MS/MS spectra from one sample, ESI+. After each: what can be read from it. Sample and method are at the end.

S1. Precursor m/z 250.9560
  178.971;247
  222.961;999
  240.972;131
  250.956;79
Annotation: Likely inorganic or metal-containing ion. Elutes at 0.5 min.

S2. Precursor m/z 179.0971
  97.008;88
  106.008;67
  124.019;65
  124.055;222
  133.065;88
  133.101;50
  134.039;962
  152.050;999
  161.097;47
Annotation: Mass differences fit C2H7N to 134.039. Elutes at 0.5 min.

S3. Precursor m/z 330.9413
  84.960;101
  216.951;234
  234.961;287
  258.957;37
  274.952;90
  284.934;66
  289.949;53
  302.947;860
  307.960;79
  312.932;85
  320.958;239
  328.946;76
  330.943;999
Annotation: Likely inorganic or metal-containing ion. Elutes at 0.6 min.

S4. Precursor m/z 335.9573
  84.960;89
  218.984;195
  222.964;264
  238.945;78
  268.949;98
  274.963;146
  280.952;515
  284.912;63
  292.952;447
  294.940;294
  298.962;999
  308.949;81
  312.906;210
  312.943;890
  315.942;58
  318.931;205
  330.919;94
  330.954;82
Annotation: Likely inorganic or metal-containing ion. Elutes at 0.6 min.

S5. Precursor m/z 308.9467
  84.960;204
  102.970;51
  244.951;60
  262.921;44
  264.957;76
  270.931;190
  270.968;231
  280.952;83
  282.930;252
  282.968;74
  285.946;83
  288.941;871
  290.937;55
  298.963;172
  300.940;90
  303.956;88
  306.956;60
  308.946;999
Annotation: Likely inorganic or metal-containing ion. Elutes at 0.6 min.

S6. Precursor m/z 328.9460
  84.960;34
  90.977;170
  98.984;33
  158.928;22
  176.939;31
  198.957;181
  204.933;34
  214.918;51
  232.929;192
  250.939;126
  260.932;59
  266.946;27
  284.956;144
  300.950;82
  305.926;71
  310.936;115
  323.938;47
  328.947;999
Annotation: Likely inorganic or metal-containing ion. Elutes at 0.6 min.

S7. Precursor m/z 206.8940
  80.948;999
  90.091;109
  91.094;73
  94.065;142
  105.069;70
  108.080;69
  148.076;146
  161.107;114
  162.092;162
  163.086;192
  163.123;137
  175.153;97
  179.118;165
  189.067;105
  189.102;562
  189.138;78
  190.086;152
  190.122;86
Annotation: Reads as salt cluster ion (CHO2Cl2Na4+). A better scan would help confirm this. Elutes at 0.7 min.

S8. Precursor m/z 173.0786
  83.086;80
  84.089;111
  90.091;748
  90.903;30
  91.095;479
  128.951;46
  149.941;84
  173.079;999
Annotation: Likely inorganic or metal-containing ion. A better scan would help confirm this. Elutes at 0.7 min.

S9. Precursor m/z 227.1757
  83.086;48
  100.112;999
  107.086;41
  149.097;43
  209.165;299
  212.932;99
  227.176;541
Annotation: Tentatively 1,8-diazacyclotetradecane-2,7-dione, O=C1CCCCC(=O)NCCCCCCN1 (C12H22N2O2, [M+H]+). Elutes at 0.8 min.
Peak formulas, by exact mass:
  83.086 C6H11+
  100.112 C6H14N+
  107.086 C8H11+
  149.097 C10H13O+ loss of C2H10N2O
  209.165 C12H21N2O+ loss of H2O
  227.176 precursor
Chance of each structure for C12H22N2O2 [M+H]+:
  1,8-diazacyclotetradecane-2,7-dione, O=C1CCCCC(=O)NCCCCCCN1 58%
  other 42%

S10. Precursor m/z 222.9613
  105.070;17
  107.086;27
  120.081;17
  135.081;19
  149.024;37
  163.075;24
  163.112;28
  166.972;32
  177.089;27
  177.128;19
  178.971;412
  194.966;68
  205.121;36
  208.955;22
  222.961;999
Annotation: Mass differences fit CO to 194.966, CO2 to 178.971. Elutes at 0.8 min.

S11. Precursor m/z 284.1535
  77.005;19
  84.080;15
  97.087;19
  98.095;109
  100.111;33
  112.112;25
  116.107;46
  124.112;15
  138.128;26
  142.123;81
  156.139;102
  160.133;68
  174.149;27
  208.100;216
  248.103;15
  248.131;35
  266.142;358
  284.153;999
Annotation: Tentative composition C11H26NO5S+. Elutes at 0.9 min.
Peak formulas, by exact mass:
  77.005 C2H5OS+
  112.112 C7H14N+
  116.107 C6H14NO+
  124.112 C8H14N+
  138.128 C9H16N+
  142.123 C8H16NO+
  156.139 C9H18NO+
  160.133 C8H18NO2+
  174.149 C9H20NO2+
  208.100 C8H18NO3S+ loss of C3H8O2
  248.131 C11H22NO3S+ loss of 2 H2O
  266.142 C11H24NO4S+ loss of H2O
  284.153 precursor

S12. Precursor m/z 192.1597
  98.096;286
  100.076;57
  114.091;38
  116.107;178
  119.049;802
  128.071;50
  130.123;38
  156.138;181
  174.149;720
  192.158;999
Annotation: [M+H]+ of C9H21NO3, probably Triisopropanolamine, CC(O)CN(CC(C)O)CC(C)O. Elutes at 0.9 min.
Peak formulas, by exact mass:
  98.096 C6H12N+ loss of C3H10O3
  100.076 C5H10NO+ loss of C4H12O2
  114.091 C6H12NO+ loss of C3H10O2
  116.107 C6H14NO+ loss of C3H8O2
  130.123 C7H16NO+ loss of C2H6O2
  156.138 C9H18NO+ loss of 2 H2O
  174.149 C9H20NO2+ loss of H2O
  192.158 precursor
Chance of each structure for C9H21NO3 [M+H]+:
  Triisopropanolamine, CC(O)CN(CC(C)O)CC(C)O 70%
  other 30%

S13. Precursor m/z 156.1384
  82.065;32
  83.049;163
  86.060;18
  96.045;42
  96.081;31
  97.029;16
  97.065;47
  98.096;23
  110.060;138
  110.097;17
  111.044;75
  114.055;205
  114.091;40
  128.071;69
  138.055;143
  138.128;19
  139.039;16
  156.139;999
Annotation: Ion formula C9H18NO+; adduct and structure open. May be an in-source fragment. Elutes at 0.9 min.

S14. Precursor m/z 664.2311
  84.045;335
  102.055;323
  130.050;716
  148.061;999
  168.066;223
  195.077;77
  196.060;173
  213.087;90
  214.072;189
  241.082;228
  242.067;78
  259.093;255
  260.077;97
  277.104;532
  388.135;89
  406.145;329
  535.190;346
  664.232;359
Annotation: [M+H]+ of C25H37N5O16; a weak lead is NC(CCC(=O)NC(CCC(=O)NC(CCC(=O)O)C(=O)NC(CCC(=O)NC(CCC(=O)O)C(=O)O)C(=O)O)C(=O)O)C(=O)O or something close to it. Elutes at 0.9 min.
Peak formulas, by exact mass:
  84.045 C4H6NO+
  102.055 C4H8NO2+
  130.050 C5H8NO3+
  148.061 C5H10NO4+
  168.066 C8H10NO3+
  195.077 C9H11N2O3+
  196.060 C9H10NO4+
  213.087 C9H13N2O4+
  241.082 C10H13N2O5+
  259.093 C10H15N2O6+
  277.104 C10H17N2O7+
  388.135 C15H22N3O9+
  406.145 C15H24N3O10+
  535.190 C20H31N4O13+
  664.232 precursor
Chance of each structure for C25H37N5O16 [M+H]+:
  gamma-Glu-gamma-Glu-gamma-Glu-gamma-Glu-Glu, NC(CCC(=O)NC(CCC(=O)NC(CCC(=O)NC(CCC(=O)NC(CCC(=O)O)C(=O)O)C(=O)O)C(=O)O)C(=O)O)C(=O)O 23%
  NC(CCC(=O)NC(CCC(=O)O)C(=O)NC(CCC(=O)NC(CCC(=O)NC(CCC(=O)O)C(=O)O)C(=O)O)C(=O)O)C(=O)O 6%
  NC(CCC(=O)NC(CCC(=O)NC(CCC(=O)O)C(=O)NC(CCC(=O)NC(CCC(=O)O)C(=O)O)C(=O)O)C(=O)O)C(=O)O 4%
  NC(CCC(=O)NC(CCC(=O)NC(CCC(=O)O)C(=O)NC(CCC(=O)O)C(=O)NC(CCC(=O)O)C(=O)O)C(=O)O)C(=O)O 4%
  other 63%

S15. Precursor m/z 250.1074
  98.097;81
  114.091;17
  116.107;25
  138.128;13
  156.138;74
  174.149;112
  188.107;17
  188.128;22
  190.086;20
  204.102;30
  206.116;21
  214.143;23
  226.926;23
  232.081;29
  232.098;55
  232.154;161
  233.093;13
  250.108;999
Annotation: Ion formula C13H16NO4+; adduct and structure open. A better scan would help confirm this. Elutes at 1.0 min.

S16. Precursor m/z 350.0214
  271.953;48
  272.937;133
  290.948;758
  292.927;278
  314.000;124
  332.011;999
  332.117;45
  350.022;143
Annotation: Mass differences fit H2O to 332.011, 2 H2O to 314.000, C3H9N to 290.948. Elutes at 1.1 min.

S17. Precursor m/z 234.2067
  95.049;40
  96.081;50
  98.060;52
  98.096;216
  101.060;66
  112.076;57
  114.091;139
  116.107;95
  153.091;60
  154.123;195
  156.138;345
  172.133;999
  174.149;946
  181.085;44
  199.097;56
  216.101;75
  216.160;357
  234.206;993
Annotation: Likely formula C12H27NO3 ([M+H]+, ion C12H28NO3+). Elutes at 1.1 min.
Peak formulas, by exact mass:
  95.049 C6H7O+
  96.081 C6H10N+
  98.060 C5H8NO+
  98.096 C6H12N+
  101.060 C5H9O2+
  112.076 C6H10NO+
  114.091 C6H12NO+
  116.107 C6H14NO+
  154.123 C9H16NO+ loss of C3H12O2
  156.138 C9H18NO+ loss of C3H10O2
  172.133 C9H18NO2+ loss of C3H10O
  174.149 C9H20NO2+ loss of C3H8O
  234.206 precursor

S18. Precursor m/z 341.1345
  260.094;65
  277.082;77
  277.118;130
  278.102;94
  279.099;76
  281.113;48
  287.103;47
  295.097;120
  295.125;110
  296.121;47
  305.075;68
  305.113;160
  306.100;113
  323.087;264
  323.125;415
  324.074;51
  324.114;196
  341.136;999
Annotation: Likely formula C15H20N2O7 ([M+H]+, ion C15H21N2O7+). Elutes at 1.1 min.

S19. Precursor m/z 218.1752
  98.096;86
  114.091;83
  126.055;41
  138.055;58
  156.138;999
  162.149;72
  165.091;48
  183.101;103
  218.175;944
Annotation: Likely formula C11H23NO3 ([M+H]+, ion C11H24NO3+). Elutes at 1.1 min.
Peak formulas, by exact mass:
  98.096 C6H12N+
  114.091 C6H12NO+
  156.138 C9H18NO+ loss of C2H6O2
  162.149 C8H20NO2+ loss of C3H4O
  218.175 precursor

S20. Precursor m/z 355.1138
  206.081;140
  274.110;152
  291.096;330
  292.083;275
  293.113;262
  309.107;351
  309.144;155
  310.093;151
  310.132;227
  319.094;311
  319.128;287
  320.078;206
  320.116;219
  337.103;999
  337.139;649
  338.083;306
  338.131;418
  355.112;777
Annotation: Likely formula C15H18N2O8 ([M+H]+, ion C15H19N2O8+). Elutes at 1.5 min.

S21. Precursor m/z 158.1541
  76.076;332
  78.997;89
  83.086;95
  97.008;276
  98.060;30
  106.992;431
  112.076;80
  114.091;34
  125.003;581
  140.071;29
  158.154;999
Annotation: Likely formula C9H19NO ([M+H]+, ion C9H20NO+). Elutes at 1.6 min.

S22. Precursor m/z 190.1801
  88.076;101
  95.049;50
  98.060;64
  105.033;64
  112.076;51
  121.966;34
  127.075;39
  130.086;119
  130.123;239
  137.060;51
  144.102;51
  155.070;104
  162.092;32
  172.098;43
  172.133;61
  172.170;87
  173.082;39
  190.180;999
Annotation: Likely formula C10H23NO2 ([M+H]+, ion C10H24NO2+). Elutes at 1.6 min.

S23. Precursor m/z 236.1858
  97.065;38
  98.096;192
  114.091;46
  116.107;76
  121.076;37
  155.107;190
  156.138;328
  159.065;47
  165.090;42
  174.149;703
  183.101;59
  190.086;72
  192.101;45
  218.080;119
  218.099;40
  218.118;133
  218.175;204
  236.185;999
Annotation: Likely formula C11H25NO4 ([M+H]+, ion C11H26NO4+). Elutes at 1.7 min.
Peak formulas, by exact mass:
  97.065 C6H9O+
  98.096 C6H12N+
  114.091 C6H12NO+
  116.107 C6H14NO+
  155.107 C9H15O2+ loss of C2H11NO2
  156.138 C9H18NO+ loss of C2H8O3
  174.149 C9H20NO2+ loss of C2H6O2
  218.175 C11H24NO3+ loss of H2O
  236.185 precursor
Chance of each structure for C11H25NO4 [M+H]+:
  CC(O)CN(CC(C)O)CC(C)OCCO 38%
  other 62%

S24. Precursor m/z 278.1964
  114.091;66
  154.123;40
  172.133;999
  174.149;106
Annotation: Ion formula C13H28NO5+; adduct and structure open. A better scan would help confirm this. Elutes at 1.9 min.
Peak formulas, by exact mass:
  172.133 C9H18NO2+
  174.149 C9H20NO2+

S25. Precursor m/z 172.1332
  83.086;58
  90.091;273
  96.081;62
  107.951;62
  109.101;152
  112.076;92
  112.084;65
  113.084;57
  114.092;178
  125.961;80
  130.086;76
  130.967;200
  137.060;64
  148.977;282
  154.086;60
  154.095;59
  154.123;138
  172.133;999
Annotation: Ion formula C9H18NO2+; adduct and structure open. Elutes at 1.9 min.
Peak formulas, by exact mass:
  83.086 C6H11+ loss of C3H7NO2
  90.091 C4H12NO+ loss of C5H6O
  96.081 C6H10N+ loss of C3H8O2
  109.101 C8H13+ loss of CH5NO2
  112.076 C6H10NO+ loss of C3H8O
  114.092 C6H12NO+ loss of C3H6O
  130.086 C6H12NO2+ loss of C3H6
  154.123 C9H16NO+ loss of H2O
  172.133 precursor

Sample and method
Source given for the study: environmental samples
Instrument: Q Exactive
Study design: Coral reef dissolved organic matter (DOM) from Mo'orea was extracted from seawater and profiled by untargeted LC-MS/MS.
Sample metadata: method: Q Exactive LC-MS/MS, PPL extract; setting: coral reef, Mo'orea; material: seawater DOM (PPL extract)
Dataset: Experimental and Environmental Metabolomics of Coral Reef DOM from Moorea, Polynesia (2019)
